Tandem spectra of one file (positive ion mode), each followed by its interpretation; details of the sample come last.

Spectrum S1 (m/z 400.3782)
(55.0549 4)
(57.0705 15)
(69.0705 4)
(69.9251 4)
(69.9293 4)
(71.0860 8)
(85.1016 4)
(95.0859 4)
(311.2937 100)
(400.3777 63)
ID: C24H50NO3+; most likely C24H50NO3 as [M]+. No structure assigned. RT 7.6 min.
Annotated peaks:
- 400.3777: C24H50NO3+ (precursor)
- 311.2937: C20H39O2+
- 85.1016: C6H13+
- 71.0860: C5H11+
- 69.0705: C5H9+
- 57.0705: C4H9+
Structure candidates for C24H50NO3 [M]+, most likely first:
- 2-hydroxyethyl-dimethyl-(2-octadecanoyloxyethyl)azanium, CCCCCCCCCCCCCCCCCC(=O)OCC[N+](C)(C)CCO, p=0.49
- something else, p=0.51

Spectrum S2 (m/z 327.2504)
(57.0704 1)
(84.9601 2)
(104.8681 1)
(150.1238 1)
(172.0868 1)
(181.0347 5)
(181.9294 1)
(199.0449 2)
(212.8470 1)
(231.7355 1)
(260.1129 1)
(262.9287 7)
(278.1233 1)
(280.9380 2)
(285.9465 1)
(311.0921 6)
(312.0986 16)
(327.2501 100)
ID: By mass alone: 150.1238 C5H16N3O2+, 57.0704 C4H9+. RT 6.9 min.

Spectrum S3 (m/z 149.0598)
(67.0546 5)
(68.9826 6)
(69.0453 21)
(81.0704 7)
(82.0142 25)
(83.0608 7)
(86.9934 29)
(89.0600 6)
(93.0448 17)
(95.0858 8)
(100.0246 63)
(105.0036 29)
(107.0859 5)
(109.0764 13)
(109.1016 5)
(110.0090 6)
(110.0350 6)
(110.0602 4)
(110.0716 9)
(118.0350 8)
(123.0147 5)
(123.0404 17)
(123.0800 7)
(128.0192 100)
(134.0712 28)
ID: By mass alone: 93.0448 C5H5N2+, 83.0608 C4H7N2+, 81.0704 C6H9+, 69.0453 C3H5N2+, 67.0546 C5H7+. RT 8.1 min.

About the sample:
Acquired on: Q Exactive Plus
Run details: setting: city: Ladera Ranch; material: backyard soil; method: C18 reverse phase, positive mode, Q Exactive Plus; extract: methanol/dichloromethane/ethyl acetate/acetonitrile 1:1:1:1; state: CA
Project: Universtiy of Oklahoma USA soils 2019
